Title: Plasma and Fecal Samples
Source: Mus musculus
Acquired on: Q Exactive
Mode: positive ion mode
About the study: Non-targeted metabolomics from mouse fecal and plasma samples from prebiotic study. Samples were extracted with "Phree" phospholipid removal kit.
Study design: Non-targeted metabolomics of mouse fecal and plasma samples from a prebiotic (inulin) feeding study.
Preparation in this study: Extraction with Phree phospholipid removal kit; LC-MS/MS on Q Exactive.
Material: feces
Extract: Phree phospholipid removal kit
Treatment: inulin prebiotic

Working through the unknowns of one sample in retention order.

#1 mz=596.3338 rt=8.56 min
177.0330: 100
130.0501: 29 (C5H8NO3+)
81.0705: 17 (C6H9+)
306.0758: 15
288.0648: 15
121.1015: 9 (C9H13+)
149.0380: 9
195.0436: 8
95.0860: 8 (C7H11+)
109.1017: 8 (C8H13+)
131.0453: 7 (C4H7N2O3+)
76.0400: 6 (C2H6NO2+)
149.1325: 6 (C11H17+)
93.0705: 6 (C7H9+)
107.0858: 5 (C8H11+)
92.0168: 5 (C2H6NOS+)
178.0163: 5
145.0612: 5 (C5H9N2O3+)
Call: C30H50N3O7S+; most likely C30H49N3O7S as [M+H]+. No structure assigned. (p = 0.81).
Structure candidates for C30H49N3O7S [M+H]+, most likely first: CC(C)=CCCC(C)=CCCC(C)=CCCC(C)=CCS(=O)CC(NC(=O)CCC(N)C(=O)O)C(=O)NCC(=O)O (in silico): 19%; something else: 81%

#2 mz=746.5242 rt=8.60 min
131.0705: 100 (C6H11O3+)
103.0758: 13 (C5H11O2+)
117.0913: 10 (C6H13O2+)
189.1122: 6 (C9H17O4+)
175.1330: 5 (C9H19O3+)
354.2502: 4 (C16H36NO7+)
352.2513: 4
353.2559: 4
Call: C36H76NO14+; most likely C36H72O14 as [M+NH4]+. No structure assigned. (p = 0.74).
Structure candidates for C36H72O14 [M+NH4]+, most likely first: CC(O)COC(C)COC(C)COC(C)COC(C)COC(C)COC(C)COC(C)COC(C)COC(C)COC(C)COC(C)C(=O)O (in silico): 10%; CC(O)COC(C)COC(C)COC(C)COC(C)COC(C)COC(C)COC(C)COC(C)COC(C)COC(C)COCCC(=O)O: 5%; something else: 85%

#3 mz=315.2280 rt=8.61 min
269.1901: 100
315.2313: 66 (C19H32NaO2+ precursor)
227.1433: 43
187.1120: 41
149.0962: 32 (C10H13O+)
95.0860: 32 (C7H11+)
171.0802: 23
279.2328: 21 (C18H31O2+ loss of CHNa)
109.1014: 21 (C8H13+)
81.0706: 19 (C6H9+)
121.1016: 16 (C9H13+)
297.1851: 15
107.0859: 14 (C8H11+)
119.0859: 14 (C9H11+)
145.1012: 14 (C11H13+)
175.1119: 13 (C12H15O+)
133.1014: 11 (C10H13+)
93.0704: 11 (C7H9+)
Call: C19H32NaO2+; most likely C19H32O2 as [M+Na]+. No structure assigned. This ion alone may not settle the call. (p = 0.81)

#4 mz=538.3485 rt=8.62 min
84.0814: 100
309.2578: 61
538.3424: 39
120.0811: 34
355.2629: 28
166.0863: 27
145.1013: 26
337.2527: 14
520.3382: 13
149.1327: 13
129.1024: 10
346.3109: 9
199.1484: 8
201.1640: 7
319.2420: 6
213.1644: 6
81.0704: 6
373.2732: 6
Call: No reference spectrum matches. Formula candidates: C28H48N3O7+ (score 0.76, explains 92%). If right, neutral C28H47N3O7, [M+H]+. Under C28H48N3O7+: fragments: 520.3382 C28H46N3O6+, 355.2629 C24H35O2+, 346.3109 C23H40NO+, 309.2578 C23H33+, 213.1644 C16H21+, 201.1640 C15H21+, 199.1484 C15H19+, 166.0863 C9H12NO2+, 149.1327 C11H17+, 145.1013 C11H13+, 129.1024 C6H13N2O+, 120.0811 C8H10N+, 84.0814 C5H10N+, 81.0704 C6H9+. Neutral losses: H2O to 520.3382.

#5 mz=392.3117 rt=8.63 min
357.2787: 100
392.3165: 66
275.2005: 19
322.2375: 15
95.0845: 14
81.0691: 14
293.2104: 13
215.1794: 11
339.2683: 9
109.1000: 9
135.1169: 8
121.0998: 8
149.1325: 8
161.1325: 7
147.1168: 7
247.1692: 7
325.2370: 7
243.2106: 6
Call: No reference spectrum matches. Formula: undetermined. Fragments with one fitting formula: 161.1325 C12H17+, 149.1325 C11H17+, 147.1168 C11H15+, 135.1169 C10H15+.

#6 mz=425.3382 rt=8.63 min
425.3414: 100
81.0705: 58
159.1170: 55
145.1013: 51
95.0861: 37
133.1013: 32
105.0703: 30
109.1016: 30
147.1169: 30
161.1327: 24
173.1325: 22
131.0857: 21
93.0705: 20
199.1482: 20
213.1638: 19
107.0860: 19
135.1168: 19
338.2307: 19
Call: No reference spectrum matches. Formula candidates: C24H45N2O4+ (score 0.66, explains 96%). If right, neutral C24H44N2O4, [M+H]+. Under C24H45N2O4+: assigned ions: 213.1638 C16H21+, 199.1482 C15H19+, 173.1325 C13H17+, 161.1327 C12H17+, 159.1170 C12H15+, 147.1169 C11H15+, 145.1013 C11H13+, 135.1168 C10H15+, 133.1013 C10H13+, 131.0857 C10H11+, 109.1016 C8H13+, 107.0860 C8H11+, 105.0703 C8H9+, 95.0861 C7H11+, 93.0705 C7H9+, 81.0705 C6H9+.

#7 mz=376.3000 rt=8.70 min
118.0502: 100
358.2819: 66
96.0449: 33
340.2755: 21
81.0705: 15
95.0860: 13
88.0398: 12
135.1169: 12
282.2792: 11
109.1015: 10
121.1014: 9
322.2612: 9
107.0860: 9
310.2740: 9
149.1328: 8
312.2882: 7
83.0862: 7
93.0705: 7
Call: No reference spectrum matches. Formula: undetermined. Fragments with one fitting formula: 149.1328 C11H17+, 135.1169 C10H15+, 121.1014 C9H13+, 118.0502 C4H8NO3+, 109.1015 C8H13+, 107.0860 C8H11+, 96.0449 C5H6NO+, 95.0860 C7H11+, 93.0705 C7H9+, 88.0398 C3H6NO2+, 83.0862 C6H11+, 81.0705 C6H9+.

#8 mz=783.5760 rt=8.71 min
357.2787: 100 (C24H37O2+)
355.2632: 33 (C24H35O2+)
337.2525: 14 (C24H33O+)
339.2677: 13 (C24H35O+)
373.2737: 13 (C24H37O3+)
215.1795: 8 (C16H23+)
321.2575: 7 (C24H33+)
135.1169: 6 (C10H15+)
356.2664: 6
221.1537: 6 (C14H21O2+)
161.1325: 5 (C12H17+)
195.1380: 5 (C12H19O2+)
247.1694: 5 (C16H23O2+)
147.1169: 5 (C11H15+)
243.2105: 5 (C18H27+)
175.1483: 4 (C13H19+)
81.0705: 4 (C6H9+)
95.0861: 4 (C7H11+)
Call: Best ion formula, uncertain: C48H79O8+. (p = 0.58).
Structure candidates for C48H78O8 [M+H]+, most likely first: CC(CCC(=O)O)C1CCC2C3C(O)CC4CC(OC(=O)CCC(C)C5CCC6C7C(O)CC8CC(O)CCC8(C)C7CC(O)C56C)CCC4(C)C3CCC12C: 8%; CC(CCC(=O)OC1CCC2(C)C(C1)CC(O)C1C2CC(O)C2(C)C(C(C)CCC(=O)O)CCC12)C1CCC2C3CCC4CC(O)CCC4(C)C3CC(O)C12C: 3%; something else: 89%

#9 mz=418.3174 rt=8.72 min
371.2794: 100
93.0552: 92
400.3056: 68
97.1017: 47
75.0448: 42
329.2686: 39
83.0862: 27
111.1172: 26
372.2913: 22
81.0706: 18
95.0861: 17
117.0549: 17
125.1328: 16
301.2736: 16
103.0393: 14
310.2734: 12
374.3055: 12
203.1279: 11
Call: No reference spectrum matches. Formula candidates: C22H44NO6+ (score 0.86, explains 89%). If right, neutral C22H43NO6, [M+H]+. Under C22H44NO6+: fragment formulas: 400.3056 C22H42NO5+, 371.2794 C21H39O5+, 329.2686 C19H37O4+, 310.2734 C19H36NO2+, 301.2736 C18H37O3+, 203.1279 C10H19O4+, 125.1328 C9H17+, 117.0549 C5H9O3+, 111.1172 C8H15+, 103.0393 C4H7O3+, 97.1017 C7H13+, 95.0861 C7H11+, 93.0552 C3H9O3+, 83.0862 C6H11+, 81.0706 C6H9+, 75.0448 C3H7O2+.

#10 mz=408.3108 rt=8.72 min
355.2631: 100 (C24H35O2+ loss of 2 H2O + NH3)
337.2525: 42 (C24H33O+ loss of H9NO3)
373.2737: 35 (C24H37O3+ loss of H2O + NH3)
319.2420: 9 (C24H31+ loss of H11NO4)
408.3105: 8 (C24H42NO4+ precursor)
213.1637: 7 (C16H21+)
159.1169: 3
285.2209: 3
227.1790: 3
Call: [M+NH4]+ of C24H38O4; probably 7alpha-hydroxy-3-oxo-5beta-cholan-24-oate, CC(CCC(=O)O)C1CCC2C3C(O)CC4CC(=O)CCC4(C)C3CCC12C or a near isomer. Likely class: Steroids and steroid derivatives. (p = 0.82).
Structure candidates for C24H38O4 [M+NH4]+, most likely first: 12alpha-hydroxy-3-oxo-5beta-cholan-24-oate, CC(CCC(=O)O)C1CCC2C3CCC4CC(=O)CCC4(C)C3CC(O)C12C: 28%; 7alpha-hydroxy-3-oxo-5beta-cholan-24-oate, CC(CCC(=O)O)C1CCC2C3C(O)CC4CC(=O)CCC4(C)C3CCC12C: 21%; CC(CCC(=O)O)C1CCC2C3CC(=O)C4CC(O)CCC4(C)C3CCC12C: 3%; something else: 48%

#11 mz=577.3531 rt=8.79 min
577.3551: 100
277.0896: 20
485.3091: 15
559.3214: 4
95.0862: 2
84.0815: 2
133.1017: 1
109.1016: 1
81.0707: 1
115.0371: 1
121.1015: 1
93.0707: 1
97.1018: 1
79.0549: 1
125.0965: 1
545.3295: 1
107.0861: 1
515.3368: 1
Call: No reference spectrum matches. Formula: undetermined. Fragments with one fitting formula: 133.1017 C10H13+, 109.1016 C8H13+, 95.0862 C7H11+, 84.0815 C5H10N+, 81.0707 C6H9+.

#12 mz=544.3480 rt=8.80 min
342.2276: 100 (C18H32NO5+)
324.2169: 97 (C18H30NO4+)
170.1177: 43 (C9H16NO2+)
172.1332: 41 (C9H18NO2+)
282.2061: 31 (C16H28NO3+)
340.2123: 30 (C18H30NO5+)
95.0861: 29 (C7H11+)
112.1124: 26 (C7H14N+)
358.2224: 23 (C18H32NO6+)
428.2648: 20 (C22H38NO7+)
154.1227: 20 (C9H16NO+)
109.1015: 17 (C8H13+)
264.1964: 17 (C16H26NO2+)
137.0962: 17 (C9H13O+)
125.0963: 14 (C8H13O+)
169.0861: 14 (C9H13O3+)
410.2551: 13 (C22H36NO6+)
141.0909: 12 (C8H13O2+)
Call: C28H50NO9+; most likely C28H49NO9 as [M+H]+. No structure assigned. (p = 0.82)

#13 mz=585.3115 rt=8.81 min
145.0609: 100 (C5H9N2O3+)
413.3013: 40 (C22H41N2O5+)
116.0346: 16 (C4H6NO3+)
395.2907: 14 (C22H39N2O4+)
106.0503: 9 (C3H8NO3+)
173.0213: 8 (C3H10O6P+)
88.0399: 7 (C3H6NO2+)
260.0530: 5 (C6H15NO8P+)
142.9388: 5
98.9847: 4 (H4O4P+)
187.0714: 4 (C7H11N2O4+)
Call: Best ion formula, uncertain: C25H50N2O11P+. A better scan would help confirm this. (p = 0.72).
Structure candidates for C25H49N2O11P [M+H]+, most likely first: CC(C)CCCCCCCCCCCC(O)CC(=O)NCC(=O)NC(COP(=O)(O)OCC(O)CO)C(=O)O (in silico): 10%; something else: 90%

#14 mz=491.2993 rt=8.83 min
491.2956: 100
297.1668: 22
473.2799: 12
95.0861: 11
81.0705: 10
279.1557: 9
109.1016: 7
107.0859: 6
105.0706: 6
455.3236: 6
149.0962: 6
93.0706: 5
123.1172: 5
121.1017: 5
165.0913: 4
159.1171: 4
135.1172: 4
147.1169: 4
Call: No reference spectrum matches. Formula: undetermined. Neutral losses: HCl to 455.3236. Fragments with one fitting formula: 159.1171 C12H15+, 149.0962 C10H13O+, 147.1169 C11H15+, 135.1172 C10H15+, 123.1172 C9H15+, 121.1017 C9H13+, 109.1016 C8H13+, 107.0859 C8H11+, 105.0706 C8H9+, 95.0861 C7H11+, 93.0706 C7H9+, 81.0705 C6H9+.

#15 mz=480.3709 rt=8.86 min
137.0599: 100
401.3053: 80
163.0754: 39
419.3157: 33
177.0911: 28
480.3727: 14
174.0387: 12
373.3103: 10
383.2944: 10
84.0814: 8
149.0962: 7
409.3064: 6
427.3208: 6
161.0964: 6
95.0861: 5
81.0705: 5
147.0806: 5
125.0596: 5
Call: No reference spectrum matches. Formula: undetermined. Fragments with one fitting formula: 149.0962 C10H13O+, 95.0861 C7H11+, 84.0814 C5H10N+.

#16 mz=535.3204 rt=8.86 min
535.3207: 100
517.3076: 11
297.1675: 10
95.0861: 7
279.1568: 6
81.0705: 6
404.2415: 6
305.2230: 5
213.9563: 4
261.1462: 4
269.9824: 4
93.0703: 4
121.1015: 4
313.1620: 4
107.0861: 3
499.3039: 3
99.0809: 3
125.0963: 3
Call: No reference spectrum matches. Formula: undetermined. Fragments with one fitting formula: 125.0963 C8H13O+, 121.1015 C9H13+, 107.0861 C8H11+, 99.0809 C6H11O+, 95.0861 C7H11+, 93.0703 C7H9+, 81.0705 C6H9+.

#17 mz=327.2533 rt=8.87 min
277.2163: 100 (C18H29O2+ loss of CH6O2)
295.2268: 74 (C18H31O3+ loss of CH4O)
121.1015: 52 (C9H13+)
81.0705: 47 (C6H9+)
109.1016: 44 (C8H13+)
135.1170: 40 (C10H15+)
93.0704: 40 (C7H9+)
95.0861: 39 (C7H11+)
107.0860: 37 (C8H11+)
286.2740: 36
97.1017: 27 (C7H13+)
259.2058: 27 (C18H27O+ loss of CH8O3)
139.1118: 25 (C9H15O+)
125.0964: 24 (C8H13O+)
133.1013: 23 (C10H13+)
119.0859: 20 (C9H11+)
79.0549: 20 (C6H7+)
149.1327: 19 (C11H17+)
Call: C19H35O4+; most likely C19H34O4 as [M+H]+. No structure assigned. (p = 0.75)

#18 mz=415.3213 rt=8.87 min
397.3076: 100
115.0870: 95
255.2107: 52 (C19H27+)
415.3198: 31 (C27H43O3+ precursor)
213.1639: 28 (C16H21+)
97.1017: 19 (C7H13+)
147.1169: 17 (C11H15+)
159.1170: 17 (C12H15+)
95.0861: 16 (C7H11+)
254.2031: 16 (C19H26+•)
161.1326: 16 (C12H17+)
107.0860: 16 (C8H11+)
145.1012: 15 (C11H13+)
81.0705: 14 (C6H9+)
397.3462: 14
241.1956: 14 (C18H25+)
135.1170: 13 (C10H15+)
187.1483: 13 (C14H19+)
Call: The ion is C27H43O3+. (p = 1.00)

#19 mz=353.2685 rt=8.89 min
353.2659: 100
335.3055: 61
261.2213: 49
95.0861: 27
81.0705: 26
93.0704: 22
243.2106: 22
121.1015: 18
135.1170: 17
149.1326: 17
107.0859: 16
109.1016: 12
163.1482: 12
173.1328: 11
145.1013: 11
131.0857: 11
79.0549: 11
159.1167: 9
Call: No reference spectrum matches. Formula: undetermined. Fragments with one fitting formula: 163.1482 C12H19+, 149.1326 C11H17+, 145.1013 C11H13+, 135.1170 C10H15+, 131.0857 C10H11+, 121.1015 C9H13+, 109.1016 C8H13+, 107.0859 C8H11+, 95.0861 C7H11+, 93.0704 C7H9+, 81.0705 C6H9+, 79.0549 C6H7+.

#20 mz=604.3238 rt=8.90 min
214.0476: 100 (C10H9NNaO3+)
604.3240: 93 (C34H47NNaO7+ precursor)
413.2665: 36 (C24H38NaO4+)
Call: C34H47NNaO7+; most likely C34H47NO7 as [M+Na]+. No structure assigned. (p = 0.83).
Structure candidates for C34H47NO7 [M+Na]+, most likely first: CC(CCC(=O)O)C1CCC2C3C(O)CC4CC(OC(=O)CC5C(=O)Nc6ccccc65)CCC4(C)C3CC(O)C12C (in silico): 20%; something else: 80%

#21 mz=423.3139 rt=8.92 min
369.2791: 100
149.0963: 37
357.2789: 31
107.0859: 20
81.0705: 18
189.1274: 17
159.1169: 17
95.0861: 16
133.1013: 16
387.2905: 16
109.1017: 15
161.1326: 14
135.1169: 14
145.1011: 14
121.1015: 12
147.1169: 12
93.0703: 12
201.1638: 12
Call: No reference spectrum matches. Formula: undetermined. Fragments with one fitting formula: 161.1326 C12H17+, 159.1169 C12H15+, 149.0963 C10H13O+, 147.1169 C11H15+, 145.1011 C11H13+, 135.1169 C10H15+, 133.1013 C10H13+, 121.1015 C9H13+, 109.1017 C8H13+, 107.0859 C8H11+, 95.0861 C7H11+, 93.0703 C7H9+, 81.0705 C6H9+.

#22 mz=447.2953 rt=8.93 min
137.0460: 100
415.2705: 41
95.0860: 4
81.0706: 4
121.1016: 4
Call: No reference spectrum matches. Formula: undetermined. Neutral losses: CH4O to 415.2705. Fragments with one fitting formula: 137.0460 C5H5N4O+.

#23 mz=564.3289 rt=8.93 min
146.0602: 100 (C9H8NO+)
192.0656: 83 (C10H10NO3+)
355.2632: 66 (C24H35O2+)
174.0551: 53 (C10H8NO2+)
133.0607: 6
308.2586: 5 (C19H34NO2+)
145.1013: 4 (C11H13+)
95.0861: 4
159.1173: 4
81.0705: 3
213.1637: 3
245.1544: 3
109.1017: 3
89.0603: 3
Call: C34H46NO6+; most likely C34H45NO6 as [M+H]+. No structure assigned. A better scan would help confirm this. (p = 0.70).
Structure candidates for C34H45NO6 [M+H]+, most likely first: CC(CCC(=O)O)C1CCC2C3C(=O)CC4CC(OC(=O)CC5C(=O)Nc6ccccc65)CCC4(C)C3CCC12C (in silico): 9%; CC(CCC(=O)O)C1CCC2C3CCC4CC(OC(=O)CC5C(=O)Nc6ccccc65)CCC4(C)C3CC(=O)C12C (in silico): 3%; something else: 88%

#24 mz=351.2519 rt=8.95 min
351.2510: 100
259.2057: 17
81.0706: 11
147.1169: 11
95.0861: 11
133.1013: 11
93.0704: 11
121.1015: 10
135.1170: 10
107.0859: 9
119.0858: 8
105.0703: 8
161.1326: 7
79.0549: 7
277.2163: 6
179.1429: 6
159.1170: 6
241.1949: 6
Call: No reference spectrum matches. Formula candidates: C21H35O4+ (score 0.50, explains 96%). If right, neutral C21H34O4, [M+H]+. Under C21H35O4+: fragments: 277.2163 C18H29O2+, 259.2057 C18H27O+, 241.1949 C18H25+, 179.1429 C12H19O+, 161.1326 C12H17+, 159.1170 C12H15+, 147.1169 C11H15+, 135.1170 C10H15+, 133.1013 C10H13+, 121.1015 C9H13+, 119.0858 C9H11+, 107.0859 C8H11+, 105.0703 C8H9+, 95.0861 C7H11+, 93.0704 C7H9+, 81.0706 C6H9+, 79.0549 C6H7+.

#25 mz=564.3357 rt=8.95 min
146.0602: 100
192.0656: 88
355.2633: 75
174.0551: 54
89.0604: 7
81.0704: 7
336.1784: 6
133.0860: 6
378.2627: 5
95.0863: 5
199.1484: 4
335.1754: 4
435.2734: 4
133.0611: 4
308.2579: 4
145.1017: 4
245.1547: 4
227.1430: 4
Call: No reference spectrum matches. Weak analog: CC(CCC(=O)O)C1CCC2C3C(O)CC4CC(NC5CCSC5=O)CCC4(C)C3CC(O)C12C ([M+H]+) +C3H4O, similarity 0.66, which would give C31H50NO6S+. Formula: undetermined. Fragments with one fitting formula: 133.0860 C6H13O3+, 95.0863 C7H11+, 89.0604 C4H9O2+, 81.0704 C6H9+.
